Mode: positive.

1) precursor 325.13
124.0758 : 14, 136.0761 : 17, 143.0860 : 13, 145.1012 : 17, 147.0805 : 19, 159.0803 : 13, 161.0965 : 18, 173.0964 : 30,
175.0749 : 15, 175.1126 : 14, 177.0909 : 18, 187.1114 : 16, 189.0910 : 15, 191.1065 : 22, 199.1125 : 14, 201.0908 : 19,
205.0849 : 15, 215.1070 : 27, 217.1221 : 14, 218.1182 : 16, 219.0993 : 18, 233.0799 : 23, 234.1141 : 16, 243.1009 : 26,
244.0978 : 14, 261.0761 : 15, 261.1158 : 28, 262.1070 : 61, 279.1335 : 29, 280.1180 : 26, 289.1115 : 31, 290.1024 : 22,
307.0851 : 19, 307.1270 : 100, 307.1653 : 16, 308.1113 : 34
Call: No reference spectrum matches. No formula scored well. By mass alone: 143.0860 C11H11+, 136.0761 C8H10NO+, 124.0758 C7H10NO+. RT 3.1 min.

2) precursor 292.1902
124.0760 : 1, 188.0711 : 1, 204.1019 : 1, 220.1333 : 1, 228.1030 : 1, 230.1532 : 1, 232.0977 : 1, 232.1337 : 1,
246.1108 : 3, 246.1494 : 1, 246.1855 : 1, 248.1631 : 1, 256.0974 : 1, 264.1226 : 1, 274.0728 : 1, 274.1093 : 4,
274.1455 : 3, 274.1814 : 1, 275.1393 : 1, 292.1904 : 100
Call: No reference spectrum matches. No formula scored well. By mass alone: 124.0760 C7H10NO+. RT 3.1 min.

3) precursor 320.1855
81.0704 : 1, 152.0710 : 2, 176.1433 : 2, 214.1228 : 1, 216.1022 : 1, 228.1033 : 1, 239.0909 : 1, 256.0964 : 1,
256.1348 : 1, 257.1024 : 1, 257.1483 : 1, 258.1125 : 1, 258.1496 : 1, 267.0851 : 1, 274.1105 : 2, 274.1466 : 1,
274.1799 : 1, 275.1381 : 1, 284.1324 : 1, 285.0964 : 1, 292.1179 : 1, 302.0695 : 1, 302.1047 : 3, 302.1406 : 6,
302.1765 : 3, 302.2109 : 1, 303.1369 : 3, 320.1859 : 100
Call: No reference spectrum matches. No formula scored well. By mass alone: 152.0710 C8H10NO2+, 81.0704 C6H9+. RT 3.1 min.

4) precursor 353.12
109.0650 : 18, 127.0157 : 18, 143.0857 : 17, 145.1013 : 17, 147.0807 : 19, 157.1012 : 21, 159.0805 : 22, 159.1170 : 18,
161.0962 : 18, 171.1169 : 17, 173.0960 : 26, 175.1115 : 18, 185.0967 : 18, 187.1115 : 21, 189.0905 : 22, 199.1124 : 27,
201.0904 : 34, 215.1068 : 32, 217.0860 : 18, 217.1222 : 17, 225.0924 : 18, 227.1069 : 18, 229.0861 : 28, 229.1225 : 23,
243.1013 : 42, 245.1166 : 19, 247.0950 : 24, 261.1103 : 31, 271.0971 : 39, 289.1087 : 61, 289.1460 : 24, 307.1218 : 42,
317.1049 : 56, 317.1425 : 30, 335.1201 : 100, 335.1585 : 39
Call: Likely calcium adduct ion: CaC15H25N2O3S+. RT 3.1 min.

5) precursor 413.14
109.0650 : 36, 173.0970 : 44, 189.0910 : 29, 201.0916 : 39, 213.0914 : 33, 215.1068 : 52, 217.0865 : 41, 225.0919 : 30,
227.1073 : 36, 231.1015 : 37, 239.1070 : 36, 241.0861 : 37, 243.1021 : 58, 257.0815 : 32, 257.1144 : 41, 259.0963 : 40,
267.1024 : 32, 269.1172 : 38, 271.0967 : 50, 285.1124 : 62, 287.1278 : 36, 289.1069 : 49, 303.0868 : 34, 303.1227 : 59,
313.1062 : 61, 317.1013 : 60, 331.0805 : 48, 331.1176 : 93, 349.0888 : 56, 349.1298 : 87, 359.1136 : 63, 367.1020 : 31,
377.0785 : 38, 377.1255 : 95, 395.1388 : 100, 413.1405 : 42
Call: Likely calcium adduct ion: CaC14H31NO8S+. RT 3.2 min.

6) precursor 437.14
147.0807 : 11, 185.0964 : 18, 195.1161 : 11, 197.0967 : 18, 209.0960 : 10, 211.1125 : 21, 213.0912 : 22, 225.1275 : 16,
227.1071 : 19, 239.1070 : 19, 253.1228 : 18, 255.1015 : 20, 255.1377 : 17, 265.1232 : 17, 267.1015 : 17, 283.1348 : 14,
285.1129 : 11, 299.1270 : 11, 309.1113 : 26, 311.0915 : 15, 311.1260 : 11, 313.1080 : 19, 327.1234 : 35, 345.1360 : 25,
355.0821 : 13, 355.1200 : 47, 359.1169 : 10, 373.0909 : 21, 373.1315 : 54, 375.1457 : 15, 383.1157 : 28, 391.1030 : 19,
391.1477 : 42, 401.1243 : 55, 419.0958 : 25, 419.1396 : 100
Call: Likely metal adduct ion. RT 3.2 min.

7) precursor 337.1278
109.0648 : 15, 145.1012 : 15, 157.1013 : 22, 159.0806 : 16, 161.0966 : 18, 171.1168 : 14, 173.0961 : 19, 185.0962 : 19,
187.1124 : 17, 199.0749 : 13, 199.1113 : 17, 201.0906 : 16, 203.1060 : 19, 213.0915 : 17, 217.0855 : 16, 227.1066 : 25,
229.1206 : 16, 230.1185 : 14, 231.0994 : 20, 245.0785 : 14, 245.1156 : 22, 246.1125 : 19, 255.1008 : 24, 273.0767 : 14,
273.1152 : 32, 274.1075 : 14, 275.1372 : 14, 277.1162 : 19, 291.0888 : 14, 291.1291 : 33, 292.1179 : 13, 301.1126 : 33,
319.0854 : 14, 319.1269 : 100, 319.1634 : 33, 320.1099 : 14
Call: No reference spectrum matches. No formula scored well. By mass alone: 171.1168 C13H15+, 109.0648 C7H9O+. RT 3.2 min.

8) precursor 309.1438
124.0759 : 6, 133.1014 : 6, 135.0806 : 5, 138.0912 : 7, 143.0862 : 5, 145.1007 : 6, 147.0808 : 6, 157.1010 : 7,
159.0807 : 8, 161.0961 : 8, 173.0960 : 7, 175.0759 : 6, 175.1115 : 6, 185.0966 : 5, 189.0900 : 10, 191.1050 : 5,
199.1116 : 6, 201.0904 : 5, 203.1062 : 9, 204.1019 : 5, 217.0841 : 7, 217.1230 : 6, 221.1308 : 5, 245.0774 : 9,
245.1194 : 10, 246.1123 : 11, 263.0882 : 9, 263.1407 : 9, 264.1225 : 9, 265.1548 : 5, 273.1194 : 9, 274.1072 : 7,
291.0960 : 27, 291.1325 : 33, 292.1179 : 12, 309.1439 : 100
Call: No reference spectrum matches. No formula scored well. By mass alone: 143.0862 C11H11+, 138.0912 C8H12NO+, 135.0806 C9H11O+, 133.1014 C10H13+, 124.0759 C7H10NO+. RT 3.2 min.

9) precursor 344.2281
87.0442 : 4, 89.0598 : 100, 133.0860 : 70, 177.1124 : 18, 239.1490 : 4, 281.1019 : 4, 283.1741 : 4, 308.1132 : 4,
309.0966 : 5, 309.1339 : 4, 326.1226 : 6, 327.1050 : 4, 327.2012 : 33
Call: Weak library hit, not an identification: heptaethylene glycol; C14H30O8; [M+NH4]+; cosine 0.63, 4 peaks. No formula scored well. By mass alone: 133.0860 C6H13O3+, 89.0598 C4H9O2+. RT 3.2 min.

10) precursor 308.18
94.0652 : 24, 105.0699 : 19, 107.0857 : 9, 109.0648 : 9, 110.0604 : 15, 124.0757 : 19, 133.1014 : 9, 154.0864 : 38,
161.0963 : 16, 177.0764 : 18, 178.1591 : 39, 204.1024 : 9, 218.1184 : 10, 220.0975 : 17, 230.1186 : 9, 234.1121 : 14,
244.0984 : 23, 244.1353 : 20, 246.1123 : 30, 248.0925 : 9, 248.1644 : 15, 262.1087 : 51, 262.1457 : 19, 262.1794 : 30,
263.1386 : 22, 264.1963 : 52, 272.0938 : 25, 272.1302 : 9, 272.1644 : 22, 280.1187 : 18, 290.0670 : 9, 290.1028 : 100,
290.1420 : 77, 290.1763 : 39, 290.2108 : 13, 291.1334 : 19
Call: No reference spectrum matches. No formula scored well. By mass alone: 133.1014 C10H13+, 124.0757 C7H10NO+, 110.0604 C6H8NO+, 109.0648 C7H9O+, 107.0857 C8H11+, 105.0699 C8H9+, 94.0652 C6H8N+. RT 3.2 min.

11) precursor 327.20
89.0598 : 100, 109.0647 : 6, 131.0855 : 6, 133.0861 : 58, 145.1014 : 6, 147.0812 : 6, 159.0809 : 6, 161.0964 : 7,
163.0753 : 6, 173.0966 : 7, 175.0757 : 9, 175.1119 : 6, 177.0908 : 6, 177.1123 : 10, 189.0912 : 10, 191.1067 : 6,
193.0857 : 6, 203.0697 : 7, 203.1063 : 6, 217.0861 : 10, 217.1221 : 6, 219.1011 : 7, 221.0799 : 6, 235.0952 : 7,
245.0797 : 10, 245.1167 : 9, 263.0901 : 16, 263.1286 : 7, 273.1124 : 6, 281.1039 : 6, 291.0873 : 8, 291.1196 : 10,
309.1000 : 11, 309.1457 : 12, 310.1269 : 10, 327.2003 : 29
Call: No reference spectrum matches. No formula scored well. By mass alone: 133.0861 C6H13O3+, 109.0647 C7H9O+, 89.0598 C4H9O2+. RT 3.2 min.

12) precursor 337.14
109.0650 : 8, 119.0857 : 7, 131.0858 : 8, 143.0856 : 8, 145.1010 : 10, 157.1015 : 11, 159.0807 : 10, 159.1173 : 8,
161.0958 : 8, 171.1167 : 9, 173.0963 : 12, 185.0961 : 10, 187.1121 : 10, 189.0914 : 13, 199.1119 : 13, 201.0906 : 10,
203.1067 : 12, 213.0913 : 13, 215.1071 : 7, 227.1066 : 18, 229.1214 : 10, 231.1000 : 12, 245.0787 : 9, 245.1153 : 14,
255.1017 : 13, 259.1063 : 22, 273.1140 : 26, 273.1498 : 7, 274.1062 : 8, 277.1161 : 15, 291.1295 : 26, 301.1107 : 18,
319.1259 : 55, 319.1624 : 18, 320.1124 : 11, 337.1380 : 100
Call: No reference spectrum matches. No formula scored well. By mass alone: 171.1167 C13H15+, 159.1173 C12H15+, 143.0856 C11H11+, 131.0858 C10H11+, 119.0857 C9H11+, 109.0650 C7H9O+. RT 3.2 min.

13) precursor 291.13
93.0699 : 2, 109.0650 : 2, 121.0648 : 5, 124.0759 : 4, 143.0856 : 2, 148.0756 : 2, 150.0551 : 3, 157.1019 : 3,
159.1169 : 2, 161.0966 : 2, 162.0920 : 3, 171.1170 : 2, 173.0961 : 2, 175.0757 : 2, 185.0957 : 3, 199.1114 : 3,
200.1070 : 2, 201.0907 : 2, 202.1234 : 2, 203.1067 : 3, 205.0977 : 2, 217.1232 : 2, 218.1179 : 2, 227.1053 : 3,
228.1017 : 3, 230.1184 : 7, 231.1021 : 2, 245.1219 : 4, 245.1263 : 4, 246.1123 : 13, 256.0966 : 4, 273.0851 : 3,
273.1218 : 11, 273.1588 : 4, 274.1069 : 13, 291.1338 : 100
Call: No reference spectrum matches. No formula scored well. By mass alone: 124.0759 C7H10NO+, 121.0648 C8H9O+, 109.0650 C7H9O+, 93.0699 C7H9+. RT 3.2 min.

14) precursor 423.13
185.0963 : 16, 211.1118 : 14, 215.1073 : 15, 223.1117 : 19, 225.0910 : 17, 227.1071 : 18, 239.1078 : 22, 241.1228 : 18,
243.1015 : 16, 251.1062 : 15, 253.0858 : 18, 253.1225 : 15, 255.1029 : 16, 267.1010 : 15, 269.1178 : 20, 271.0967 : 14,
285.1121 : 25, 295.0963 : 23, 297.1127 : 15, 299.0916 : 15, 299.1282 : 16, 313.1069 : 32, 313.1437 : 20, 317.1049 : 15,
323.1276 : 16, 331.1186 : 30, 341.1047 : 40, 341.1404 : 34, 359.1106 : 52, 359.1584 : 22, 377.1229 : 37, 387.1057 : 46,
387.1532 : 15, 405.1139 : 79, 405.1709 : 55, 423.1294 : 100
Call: Likely metal adduct ion. RT 3.3 min.

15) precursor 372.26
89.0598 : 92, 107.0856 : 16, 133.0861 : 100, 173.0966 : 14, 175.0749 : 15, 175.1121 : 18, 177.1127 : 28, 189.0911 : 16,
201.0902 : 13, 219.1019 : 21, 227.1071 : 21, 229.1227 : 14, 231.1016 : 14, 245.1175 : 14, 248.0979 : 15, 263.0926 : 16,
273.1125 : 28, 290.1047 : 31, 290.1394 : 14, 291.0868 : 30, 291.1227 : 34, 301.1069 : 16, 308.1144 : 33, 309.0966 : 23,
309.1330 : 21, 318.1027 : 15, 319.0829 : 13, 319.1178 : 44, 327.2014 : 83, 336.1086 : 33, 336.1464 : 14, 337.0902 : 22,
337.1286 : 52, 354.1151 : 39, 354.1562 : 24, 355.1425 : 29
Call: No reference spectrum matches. No formula scored well. By mass alone: 133.0861 C6H13O3+, 107.0856 C8H11+, 89.0598 C4H9O2+. RT 3.3 min.

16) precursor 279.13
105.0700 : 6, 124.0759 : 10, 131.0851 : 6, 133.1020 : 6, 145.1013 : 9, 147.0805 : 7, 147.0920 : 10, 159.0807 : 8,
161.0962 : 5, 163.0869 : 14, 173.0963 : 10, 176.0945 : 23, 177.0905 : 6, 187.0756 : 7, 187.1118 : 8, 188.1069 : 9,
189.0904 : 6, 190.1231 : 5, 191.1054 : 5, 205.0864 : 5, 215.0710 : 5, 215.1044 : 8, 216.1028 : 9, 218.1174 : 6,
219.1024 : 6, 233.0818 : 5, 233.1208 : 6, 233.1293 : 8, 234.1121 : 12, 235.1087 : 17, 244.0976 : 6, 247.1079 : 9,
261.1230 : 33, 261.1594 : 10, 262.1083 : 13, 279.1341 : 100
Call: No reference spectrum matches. No formula scored well. By mass alone: 124.0759 C7H10NO+, 105.0700 C8H9+. RT 3.3 min.

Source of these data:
Source given for the study: environmental samples
MS platform: Q Exactive
Extract: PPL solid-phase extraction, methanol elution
Latitude and longitude as deposited: 34.85 N, 121.50 W
Method: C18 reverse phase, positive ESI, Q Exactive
Material: seawater dissolved organic matter
Data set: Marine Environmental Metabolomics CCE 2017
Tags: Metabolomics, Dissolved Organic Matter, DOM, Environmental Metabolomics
